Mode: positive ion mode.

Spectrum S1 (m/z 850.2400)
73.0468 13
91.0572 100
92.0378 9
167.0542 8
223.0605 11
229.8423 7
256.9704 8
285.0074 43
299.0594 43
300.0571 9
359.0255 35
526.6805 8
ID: Likely siloxane background ion. Estimated probability 0.95. Retention 18.4 min.

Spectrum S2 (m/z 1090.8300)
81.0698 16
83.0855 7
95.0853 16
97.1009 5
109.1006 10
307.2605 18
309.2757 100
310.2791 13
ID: Tentative composition C60H116NO15+. Estimated probability 0.61. Retention 18.4 min.
Annotated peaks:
- 81.0698 C6H9+
- 83.0855 C6H11+
- 95.0853 C7H11+
- 97.1009 C7H13+
- 109.1006 C8H13+
- 307.2605 C20H35O2+
- 309.2757 C20H37O2+
Possible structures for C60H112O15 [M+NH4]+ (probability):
- CCCCCC=CCC=CCCCCCCCC(=O)OCCOCCOCCOCCOCCOCCOCCOCCOCCOCCOCCOCCOC(=O)CCCCCCCC=CCCCCCCCC (in silico) 12%
- none of these 88%

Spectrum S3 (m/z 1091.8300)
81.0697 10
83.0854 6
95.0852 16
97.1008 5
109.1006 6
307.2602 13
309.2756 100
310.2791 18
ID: By mass alone: 109.1006 C8H13+, 95.0852 C7H11+, 83.0854 C6H11+, 81.0697 C6H9+. Retention 18.5 min.

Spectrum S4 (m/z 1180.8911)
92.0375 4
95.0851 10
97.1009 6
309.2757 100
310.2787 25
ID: Tentative composition C64H126NO17+. Estimated probability 0.57. Retention 18.6 min.
Annotated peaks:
- 95.0851 C7H11+
- 97.1009 C7H13+
- 309.2757 C20H37O2+
Possible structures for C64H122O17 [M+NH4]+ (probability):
- CCCCCCCCC=CCCCCCCCC(=O)OCCOCCOCCOCCOCCOCCOCCOCCOCCOCCOCCOCCOCCOCCOC(=O)CCCCCCCC=CCCCCCCCC (in silico) 17%
- none of these 83%

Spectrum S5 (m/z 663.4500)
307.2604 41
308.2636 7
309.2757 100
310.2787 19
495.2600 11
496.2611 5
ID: Tentative composition C42H64O4P+. Retention 18.6 min.

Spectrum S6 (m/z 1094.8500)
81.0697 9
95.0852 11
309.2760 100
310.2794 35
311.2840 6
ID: By mass alone: 95.0852 C7H11+, 81.0697 C6H9+. Retention 18.7 min.

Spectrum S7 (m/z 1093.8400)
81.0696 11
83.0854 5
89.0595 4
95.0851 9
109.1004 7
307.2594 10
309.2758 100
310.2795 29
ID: By mass alone: 109.1004 C8H13+, 95.0851 C7H11+, 83.0854 C6H11+, 81.0696 C6H9+. Retention 18.8 min.

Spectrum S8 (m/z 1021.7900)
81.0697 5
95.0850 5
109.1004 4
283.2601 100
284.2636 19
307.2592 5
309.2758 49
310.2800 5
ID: By mass alone: 95.0850 C7H11+, 81.0697 C6H9+. Retention 18.8 min.

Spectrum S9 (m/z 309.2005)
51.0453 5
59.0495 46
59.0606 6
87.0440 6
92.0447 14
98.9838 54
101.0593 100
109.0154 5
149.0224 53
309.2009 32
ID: By mass alone: 101.0593 C5H9O2+, 87.0440 C4H7O2+, 59.0606 C2H7N2+, 59.0495 C3H7O+. Retention 18.9 min.

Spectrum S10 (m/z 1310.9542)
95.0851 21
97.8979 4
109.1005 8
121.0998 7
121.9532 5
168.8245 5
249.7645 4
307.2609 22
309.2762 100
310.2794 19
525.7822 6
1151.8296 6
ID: By mass alone: 121.0998 C9H13+, 109.1005 C8H13+, 95.0851 C7H11+. Retention 18.9 min.

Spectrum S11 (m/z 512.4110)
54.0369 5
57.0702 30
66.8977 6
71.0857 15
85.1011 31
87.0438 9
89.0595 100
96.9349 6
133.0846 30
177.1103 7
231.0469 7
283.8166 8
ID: [M+NH4]+ of C26H54O8; a weak lead is Dodecylheptaglycol, CCCCCCCCCCCCOCCOCCOCCOCCOCCOCCOCCO or something close to it. Class: Organooxygen compounds. Estimated probability 0.51. Retention 19.0 min.
Annotated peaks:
- 57.0702 C4H9+
- 71.0857 C5H11+
- 85.1011 C6H13+
- 87.0438 C4H7O2+
- 89.0595 C4H9O2+
- 133.0846 C6H13O3+
- 177.1103 C8H17O4+
Possible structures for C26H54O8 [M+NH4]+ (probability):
- Dodecylheptaglycol, CCCCCCCCCCCCOCCOCCOCCOCCOCCOCCOCCO 51%
- none of these 49%

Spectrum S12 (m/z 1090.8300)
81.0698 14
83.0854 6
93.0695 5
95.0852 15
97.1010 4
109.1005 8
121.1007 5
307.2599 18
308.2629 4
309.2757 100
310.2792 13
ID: Tentative composition C60H116NO15+. Estimated probability 0.61. Retention 19.0 min.
Annotated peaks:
- 81.0698 C6H9+
- 83.0854 C6H11+
- 93.0695 C7H9+
- 95.0852 C7H11+
- 97.1010 C7H13+
- 109.1005 C8H13+
- 121.1007 C9H13+
- 307.2599 C20H35O2+
- 309.2757 C20H37O2+
Possible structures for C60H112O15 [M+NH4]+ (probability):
- CCCCCC=CCC=CCCCCCCCC(=O)OCCOCCOCCOCCOCCOCCOCCOCCOCCOCCOCCOCCOC(=O)CCCCCCCC=CCCCCCCCC (in silico) 12%
- none of these 88%

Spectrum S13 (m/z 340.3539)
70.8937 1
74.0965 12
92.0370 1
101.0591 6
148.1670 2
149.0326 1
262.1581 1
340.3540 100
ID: Tentative composition C22H46NO+. Retention 19.0 min.

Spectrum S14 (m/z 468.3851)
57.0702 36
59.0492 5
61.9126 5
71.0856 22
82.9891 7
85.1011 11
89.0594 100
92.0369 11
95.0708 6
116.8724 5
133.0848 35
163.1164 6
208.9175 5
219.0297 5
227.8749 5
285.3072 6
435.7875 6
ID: [M+NH4]+ of C24H50O7; a weak lead is Hexaethylene glycol monododecyl ether, CCCCCCCCCCCCOCCOCCOCCOCCOCCOCCO or something close to it. Estimated probability 0.57. Retention 19.0 min.
Annotated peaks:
- 57.0702 C4H9+
- 59.0492 C3H7O+
- 71.0856 C5H11+
- 85.1011 C6H13+
Possible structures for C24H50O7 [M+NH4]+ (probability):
- Hexaethylene glycol monododecyl ether, CCCCCCCCCCCCOCCOCCOCCOCCOCCOCCO 57%
- none of these 43%

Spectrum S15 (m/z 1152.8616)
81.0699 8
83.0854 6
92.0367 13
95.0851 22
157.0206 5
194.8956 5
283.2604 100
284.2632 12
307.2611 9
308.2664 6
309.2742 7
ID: By mass alone: 95.0851 C7H11+, 83.0854 C6H11+, 81.0699 C6H9+. Retention 19.1 min.

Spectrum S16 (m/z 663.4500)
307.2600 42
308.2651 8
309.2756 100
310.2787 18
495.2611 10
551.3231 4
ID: Tentative composition C42H64O4P+. Much of the strong signal is not assigned to this ion. Retention 19.1 min.

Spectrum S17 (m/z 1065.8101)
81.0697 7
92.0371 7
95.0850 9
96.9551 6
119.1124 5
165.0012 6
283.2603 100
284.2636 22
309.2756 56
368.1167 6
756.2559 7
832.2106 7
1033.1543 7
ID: By mass alone: 95.0850 C7H11+, 81.0697 C6H9+. Retention 19.1 min.

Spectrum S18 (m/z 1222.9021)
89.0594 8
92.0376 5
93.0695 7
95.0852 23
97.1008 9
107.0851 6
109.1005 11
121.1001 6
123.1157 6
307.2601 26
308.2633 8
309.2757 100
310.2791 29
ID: Ion C66H128NO18+, likely [2M+NH4]+ of C33H62O9; structure open. Another ion of the same compound would help confirm this. Estimated probability 0.88. Retention 19.1 min.
Annotated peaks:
- 93.0695 C7H9+
- 95.0852 C7H11+
- 97.1008 C7H13+
- 107.0851 C8H11+
- 109.1005 C8H13+
- 121.1001 C9H13+
- 123.1157 C9H15+
- 307.2601 C20H35O2+
- 309.2757 C20H37O2+

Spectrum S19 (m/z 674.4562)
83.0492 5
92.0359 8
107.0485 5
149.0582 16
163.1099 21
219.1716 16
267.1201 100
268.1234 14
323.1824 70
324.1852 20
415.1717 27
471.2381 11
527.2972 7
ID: Likely CC(C)(C)c1cc(CCC(=O)OCC(CO)(CO)COC(=O)CCc2cc(C(C)(C)C)c(O)c(C(C)(C)C)c2)cc(C(C)(C)C)c1O (C39H60O8, [M+NH4]+). Class: Benzene and substituted derivatives. Estimated probability 0.74. Retention 19.1 min.
Annotated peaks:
- 83.0492 C5H7O+
- 107.0485 C7H7O+ hydroxybenzyl
- 149.0582 C9H9O2+
- 163.1099 C11H15O+
- 267.1201 C14H19O5+
- 323.1824 C18H27O5+
Possible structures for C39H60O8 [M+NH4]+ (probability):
- CC(C)(C)c1cc(CCC(=O)OCC(CO)(CO)COC(=O)CCc2cc(C(C)(C)C)c(O)c(C(C)(C)C)c2)cc(C(C)(C)C)c1O 74%
- none of these 26%

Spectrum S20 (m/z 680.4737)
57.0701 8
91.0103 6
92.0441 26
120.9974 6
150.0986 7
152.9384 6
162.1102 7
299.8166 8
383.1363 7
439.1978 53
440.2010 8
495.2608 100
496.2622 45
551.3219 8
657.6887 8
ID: Tentative composition C42H67NO4P+. The call may need more than this one scan. Retention 19.1 min.

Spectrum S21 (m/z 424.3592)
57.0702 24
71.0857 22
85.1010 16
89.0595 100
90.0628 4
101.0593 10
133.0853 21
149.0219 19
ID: [M+NH4]+ of C22H46O6; a weak lead is Laureth-5, CCCCCCCCCCCCOCCOCCOCCOCCOCCO or something close to it. Class: Organooxygen compounds. Estimated probability 0.66. Retention 19.1 min.
Annotated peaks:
- 57.0702 C4H9+
- 71.0857 C5H11+
- 85.1010 C6H13+
- 101.0593 C5H9O2+
Possible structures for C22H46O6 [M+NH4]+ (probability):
- Laureth-5, CCCCCCCCCCCCOCCOCCOCCOCCOCCO 66%
- CCCCCC(C)CCCCCOCCOCCOCCOCCOCCO 7%
- CCCCCCCCC(C)CCOCCOCCOCCOCCOCCO 6%
- CCCCCCC(C)CCCCOCCOCCOCCOCCOCCO 3%
- none of these 18%

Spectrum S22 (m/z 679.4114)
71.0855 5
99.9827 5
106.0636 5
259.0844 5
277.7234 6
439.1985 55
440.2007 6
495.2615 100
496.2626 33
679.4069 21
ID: The ion is C39H60NaO8+. Another ion of the same compound would help confirm this. Much of the strong signal is not assigned to this ion. Retention 19.1 min.

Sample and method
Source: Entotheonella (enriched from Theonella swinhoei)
Acquired on: Q Exactive
Study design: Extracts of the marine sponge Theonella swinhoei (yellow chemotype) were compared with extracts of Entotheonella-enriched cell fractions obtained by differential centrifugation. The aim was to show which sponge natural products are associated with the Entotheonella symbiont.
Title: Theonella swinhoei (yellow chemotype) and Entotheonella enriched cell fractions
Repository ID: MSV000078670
